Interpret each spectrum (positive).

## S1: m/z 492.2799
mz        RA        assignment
119.0852  18.46     C9H11+
133.0970  5.27
147.1151  6.24
175.1471  100.00    C13H19+
176.1505  15.37
295.1907  5.32      C17H27O4+ loss of C6H15NO6
355.2101  8.96      C19H31O6+ loss of C4H11NO4
394.2085  5.21
415.2326  44.63     C21H35O8+ loss of C2H7NO2
416.2320  11.94
Assignment: Ion C23H42NO10+, likely [M+NH4]+ of C23H38O10; structure open. (p = 0.85). Retention time: 5.4 min.
Candidates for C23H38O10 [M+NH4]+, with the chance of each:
  0.09 (4,6,7,9-tetraacetyloxy-5-propyldecan-2-yl) acetate, CCCC(C(CC(C)OC(C)=O)OC(C)=O)C(OC(C)=O)C(CC(C)OC(C)=O)OC(C)=O
  0.05 CCCC(CC(CC(CC(CC(C)OC(C)=O)OC(C)=O)OC(C)=O)OC(C)=O)OC(C)=O (in silico)
  0.86 other

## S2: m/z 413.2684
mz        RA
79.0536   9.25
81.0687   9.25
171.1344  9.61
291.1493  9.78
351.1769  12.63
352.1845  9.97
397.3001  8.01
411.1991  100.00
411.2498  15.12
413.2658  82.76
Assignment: By mass alone: 79.0536 C6H7+. Formula: undetermined. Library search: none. Retention time: 5.1 min.

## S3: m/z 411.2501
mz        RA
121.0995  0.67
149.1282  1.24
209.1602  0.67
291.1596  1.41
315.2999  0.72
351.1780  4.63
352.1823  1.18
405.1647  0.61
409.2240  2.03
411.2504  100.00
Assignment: Best ion formula, uncertain: C24H36NaO4+. This scan alone may not settle the call. Retention time: 5.1 min.

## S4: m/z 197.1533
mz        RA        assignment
81.0693   37.99     C6H9+ loss of C6H12O2
83.0866   12.84
95.0856   59.57     C7H11+ loss of C5H10O2
97.1018   16.39     C7H13+ loss of C5H8O2
135.1166  33.89     C10H15+ loss of C2H6O2
137.1308  78.42
141.0884  14.21
155.1080  10.93
161.1324  100.00    C12H17+ loss of 2 H2O
197.1517  39.89     C12H21O2+ precursor
Assignment: Composition C12H21O2+; not identified further. This scan alone may not settle the call. (p = 0.98). Retention time: 5.2 min.

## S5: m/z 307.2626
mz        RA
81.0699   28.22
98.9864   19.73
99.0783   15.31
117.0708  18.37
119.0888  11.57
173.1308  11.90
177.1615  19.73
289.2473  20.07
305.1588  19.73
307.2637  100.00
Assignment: Composition C20H35O2+; not identified further. Retention time: 5.3 min.

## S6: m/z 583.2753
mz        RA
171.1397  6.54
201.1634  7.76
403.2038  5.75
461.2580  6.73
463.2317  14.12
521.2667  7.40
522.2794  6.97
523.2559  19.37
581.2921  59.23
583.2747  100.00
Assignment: Best ion formula, uncertain: C29H43O12+. This scan alone may not settle the call. Retention time: 5.5 min.

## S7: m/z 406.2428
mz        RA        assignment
79.0552   5.68
81.0698   4.67      C6H9+
93.0706   7.53      C7H9+
107.0866  11.88
149.1316  100.00    C11H17+
150.1342  5.41
269.1718  9.20
327.2154  5.50      C18H31O5+ loss of CH5NO3
329.1934  49.73     C17H29O6+ loss of C2H7NO2
330.2007  13.73
Assignment: Best ion formula, uncertain: C19H36NO8+. This scan alone may not settle the call. (p = 0.89). Retention time: 5.2 min.

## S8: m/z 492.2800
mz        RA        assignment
119.0851  10.35     C9H11+
133.1012  10.78     C10H13+
175.1478  100.00    C13H19+
176.1523  12.59
295.1867  4.96
355.2101  15.16     C19H31O6+ loss of C4H11NO4
415.2314  50.29     C21H35O8+ loss of C2H7NO2
416.2346  16.04
426.1461  5.15
492.2826  8.07      C23H42NO10+ precursor
Assignment: Ion C23H42NO10+, likely [M+NH4]+ of C23H38O10; structure open. (p = 0.85). Retention time: 5.4 min.
Candidates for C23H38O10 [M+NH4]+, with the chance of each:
  0.09 (4,6,7,9-tetraacetyloxy-5-propyldecan-2-yl) acetate, CCCC(C(CC(C)OC(C)=O)OC(C)=O)C(OC(C)=O)C(CC(C)OC(C)=O)OC(C)=O
  0.05 CCCC(CC(CC(CC(CC(C)OC(C)=O)OC(C)=O)OC(C)=O)OC(C)=O)OC(C)=O (in silico)
  0.86 other

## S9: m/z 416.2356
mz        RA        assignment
95.0855   5.64      C7H11+
105.0706  3.83
119.0850  24.01     C9H11+
132.0933  3.57
133.1013  11.02     C10H13+
147.1139  3.67
175.1474  100.00    C13H19+
176.1500  18.90
193.1618  3.88
416.2312  17.40     C23H34N3O2S+ precursor
Assignment: [M+H]+ of C23H33N3O2S; best candidate, uncertain: Cc1cc(C(C)(C)C)cc(C)c1CN1CCN(c2ccc(S(N)(=O)=O)cc2)CC1. (p = 0.51). Retention time: 5.4 min.
Candidates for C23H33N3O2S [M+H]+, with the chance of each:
  0.51 Cc1cc(C(C)(C)C)cc(C)c1CN1CCN(c2ccc(S(N)(=O)=O)cc2)CC1
  0.49 other

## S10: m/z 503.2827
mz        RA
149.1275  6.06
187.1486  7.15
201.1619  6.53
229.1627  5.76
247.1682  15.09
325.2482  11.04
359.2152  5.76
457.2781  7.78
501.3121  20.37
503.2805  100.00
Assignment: Losses from the precursor: CH2O2 to 457.2781. By mass alone: 149.1275 C6H17N2O2+. Formula: undetermined. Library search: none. Retention time: 5.3 min.

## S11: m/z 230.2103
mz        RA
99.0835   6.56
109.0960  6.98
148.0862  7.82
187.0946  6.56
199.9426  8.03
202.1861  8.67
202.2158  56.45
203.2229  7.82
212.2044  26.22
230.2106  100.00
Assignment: Composition C13H28NO2+; not identified further. This scan alone may not settle the call. Retention time: 5.2 min.

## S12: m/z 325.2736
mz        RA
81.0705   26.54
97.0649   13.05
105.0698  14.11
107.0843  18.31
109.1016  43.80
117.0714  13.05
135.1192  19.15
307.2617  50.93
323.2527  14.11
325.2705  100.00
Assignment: Losses from the precursor: H2O to 307.2617. By mass alone: 109.1016 C8H13+, 105.0698 C8H9+, 97.0649 C6H9O+. Formula: undetermined. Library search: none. Retention time: 5.3 min.

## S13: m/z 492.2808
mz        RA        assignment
119.0862  10.57
133.0996  7.00
175.1474  100.00    C13H19+
176.1507  18.74
235.1700  4.74
295.1903  3.91
355.2076  8.48
356.2076  4.05
415.2323  55.03     C21H35O8+ loss of C2H7NO2
416.2316  12.49
Assignment: Ion C23H42NO10+, likely [M+NH4]+ of C23H38O10; structure open. This scan alone may not settle the call. (p = 0.86). Retention time: 5.4 min.

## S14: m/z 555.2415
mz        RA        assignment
119.0859  7.75      C9H11+
131.0840  7.33
173.1319  28.91     C13H17+
433.2175  10.97     C22H34NaO7+ loss of C3H6O5
435.1967  7.54      C21H32NaO8+ loss of C4H8O4
493.2396  12.68     C24H38NaO9+ loss of CH2O3
494.2413  7.23
495.2190  20.23     C23H36NaO10+ loss of C2H4O2
553.2616  55.76
555.2405  100.00    C25H40NaO12+ precursor
Assignment: Best ion formula, uncertain: C25H40NaO12+. This ion alone may not settle the call. (p = 0.74). Retention time: 5.1 min.

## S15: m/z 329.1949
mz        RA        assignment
79.0546   5.94      C6H7+
93.0692   19.30     C7H9+
94.0747   5.44
95.0861   7.07      C7H11+
107.0849  23.67     C8H11+
121.1006  11.45     C9H13+
149.1316  100.00    C11H17+ loss of C6H12O6
150.1377  10.32
268.0775  3.96
277.2155  4.31
Assignment: Ion C17H29O6+, likely [M+H]+ of C17H28O6; structure open. This scan alone may not settle the call. (p = 0.88). Retention time: 5.2 min.

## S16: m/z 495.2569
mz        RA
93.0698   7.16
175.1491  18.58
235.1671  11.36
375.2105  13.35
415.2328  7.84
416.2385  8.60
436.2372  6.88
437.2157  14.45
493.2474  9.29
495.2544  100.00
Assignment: Best ion formula, uncertain: C24H40NaO9+. This scan alone may not settle the call. Retention time: 5.3 min.

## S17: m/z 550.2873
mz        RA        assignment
131.0858  31.08     C10H11+
173.1323  100.00    C13H17+
231.1725  62.60     C16H23O+
233.1488  22.42
411.2345  21.50     C22H35O7+ loss of C3H9NO5
433.2197  27.10     C24H33O7+ loss of CH11NO5
471.2597  68.95     C24H39O9+ loss of CH5NO3
473.2342  23.60
493.2401  39.72
547.3511  44.17
Assignment: Best ion formula, uncertain: C25H44NO12+. This scan alone may not settle the call. (p = 0.81). Retention time: 5.1 min.

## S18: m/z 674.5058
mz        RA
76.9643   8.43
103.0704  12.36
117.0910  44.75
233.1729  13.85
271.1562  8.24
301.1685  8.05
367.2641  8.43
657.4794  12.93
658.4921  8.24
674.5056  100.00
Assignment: Composition C33H72NO12+; not identified further. This scan alone may not settle the call. Retention time: 5.3 min.

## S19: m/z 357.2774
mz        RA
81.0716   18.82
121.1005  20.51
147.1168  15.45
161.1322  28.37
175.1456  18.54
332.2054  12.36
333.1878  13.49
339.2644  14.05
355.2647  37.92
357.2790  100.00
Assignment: Best ion formula, uncertain: C24H37O2+. Retention time: 5.4 min.

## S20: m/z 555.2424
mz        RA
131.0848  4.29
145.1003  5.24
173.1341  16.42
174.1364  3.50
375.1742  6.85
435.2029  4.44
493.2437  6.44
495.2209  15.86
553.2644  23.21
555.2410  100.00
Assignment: Best ion formula, uncertain: C25H40NaO12+. This ion alone may not settle the call. Retention time: 5.1 min.

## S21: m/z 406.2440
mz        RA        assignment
93.0694   10.22     C7H9+
107.0833  19.51
121.1017  13.11     C9H13+
149.1317  100.00    C11H17+
150.1343  16.80
209.1521  4.80      C13H21O2+ loss of C6H15NO6
267.1921  4.58
269.1765  4.04
329.1935  45.95     C17H29O6+ loss of C2H7NO2
330.2004  12.62
Assignment: Best ion formula, uncertain: C19H36NO8+. This scan alone may not settle the call. (p = 0.89). Retention time: 5.2 min.

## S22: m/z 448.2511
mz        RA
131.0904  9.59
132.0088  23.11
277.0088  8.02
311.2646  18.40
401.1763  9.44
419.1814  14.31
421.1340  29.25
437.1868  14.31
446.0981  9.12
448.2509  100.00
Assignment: Formula: undetermined. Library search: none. Retention time: 5.4 min.

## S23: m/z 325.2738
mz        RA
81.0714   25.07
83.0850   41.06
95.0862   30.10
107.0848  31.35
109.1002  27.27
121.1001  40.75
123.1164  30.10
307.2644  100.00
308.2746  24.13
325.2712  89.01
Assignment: Composition C20H37O3+; not identified further. Retention time: 5.3 min.

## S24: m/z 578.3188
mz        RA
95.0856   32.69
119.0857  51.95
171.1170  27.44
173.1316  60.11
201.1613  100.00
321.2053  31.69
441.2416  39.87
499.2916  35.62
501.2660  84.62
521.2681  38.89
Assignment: Best ion formula, uncertain: C27H48NO12+. This scan alone may not settle the call. Retention time: 5.5 min.

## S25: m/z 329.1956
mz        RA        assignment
79.0542   4.53      C6H7+
83.0858   3.94
93.0710   12.16
107.0858  16.33     C8H11+
121.1015  6.80      C9H13+
149.1320  100.00    C11H17+ loss of C6H12O6
150.1332  12.40
189.1659  6.56
269.1672  5.25
311.1995  4.17
Assignment: Ion C17H29O6+, likely [M+H]+ of C17H28O6; structure open. This scan alone may not settle the call. (p = 0.88). Retention time: 5.2 min.

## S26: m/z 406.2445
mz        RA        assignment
81.0693   7.39      C6H9+
107.0874  10.15
121.1013  6.42      C9H13+
149.1328  100.00    C11H17+
150.1357  10.47
209.1502  8.28
267.1928  6.16
269.1791  6.93
329.1952  47.97     C17H29O6+ loss of C2H7NO2
330.1991  10.21
Assignment: Best ion formula, uncertain: C19H36NO8+. This scan alone may not settle the call. (p = 0.79). Retention time: 5.2 min.

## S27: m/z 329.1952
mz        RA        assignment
81.0703   3.92
83.0836   2.88
93.0692   12.22     C7H9+
107.0854  26.59     C8H11+
121.1013  9.69      C9H13+
149.1314  100.00    C11H17+ loss of C6H12O6
150.1354  12.82
167.1483  6.71
269.1753  5.02      C15H25O4+ loss of C2H4O2
329.1976  4.82      C17H29O6+ precursor
Assignment: Ion C17H29O6+, likely [M+H]+ of C17H28O6; structure open. (p = 0.88). Retention time: 5.2 min.

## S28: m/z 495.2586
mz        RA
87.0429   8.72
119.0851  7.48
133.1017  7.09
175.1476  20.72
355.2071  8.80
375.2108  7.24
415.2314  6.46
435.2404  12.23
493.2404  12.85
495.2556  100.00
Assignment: Best ion formula, uncertain: C26H39O9+. This scan alone may not settle the call. Retention time: 5.3 min.

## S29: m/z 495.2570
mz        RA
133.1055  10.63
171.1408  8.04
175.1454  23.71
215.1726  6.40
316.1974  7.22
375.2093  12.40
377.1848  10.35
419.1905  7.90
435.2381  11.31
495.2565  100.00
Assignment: Best ion formula, uncertain: C24H40NaO9+. This scan alone may not settle the call. Retention time: 5.4 min.

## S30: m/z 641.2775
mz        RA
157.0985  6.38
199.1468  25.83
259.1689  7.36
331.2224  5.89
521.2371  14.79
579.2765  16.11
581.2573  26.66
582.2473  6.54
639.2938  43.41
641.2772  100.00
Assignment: Losses from the precursor: C2H4O2 to 581.2573. Formula: undetermined. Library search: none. Retention time: 5.3 min.

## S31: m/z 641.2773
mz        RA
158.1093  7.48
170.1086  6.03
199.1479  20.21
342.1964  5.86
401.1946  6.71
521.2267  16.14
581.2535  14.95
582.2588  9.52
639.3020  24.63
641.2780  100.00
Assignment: Losses from the precursor: C2H4O2 to 581.2535. Formula: undetermined. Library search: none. Retention time: 5.2 min.

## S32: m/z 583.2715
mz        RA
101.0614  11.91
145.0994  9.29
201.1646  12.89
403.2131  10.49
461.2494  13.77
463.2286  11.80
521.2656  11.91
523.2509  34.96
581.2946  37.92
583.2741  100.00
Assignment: Best ion formula, uncertain: C27H44NaO12+. This scan alone may not settle the call. Retention time: 5.4 min.

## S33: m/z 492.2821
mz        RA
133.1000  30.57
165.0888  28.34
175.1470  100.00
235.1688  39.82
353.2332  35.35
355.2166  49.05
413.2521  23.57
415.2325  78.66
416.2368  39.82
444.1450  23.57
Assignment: Best ion formula, uncertain: C23H42NO10+. This scan alone may not settle the call. Retention time: 5.3 min.

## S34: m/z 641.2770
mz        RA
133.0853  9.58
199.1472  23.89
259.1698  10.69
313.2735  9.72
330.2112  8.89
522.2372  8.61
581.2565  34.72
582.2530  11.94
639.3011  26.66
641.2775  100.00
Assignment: Losses from the precursor: C2H4O2 to 581.2565. Formula: undetermined. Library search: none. Retention time: 5.2 min.

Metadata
Species: Homo sapiens
MS platform: maXis
Study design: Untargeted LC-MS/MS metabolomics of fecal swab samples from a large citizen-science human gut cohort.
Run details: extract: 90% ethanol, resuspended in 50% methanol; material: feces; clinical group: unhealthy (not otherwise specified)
Data set: AmericanGut3K dataset
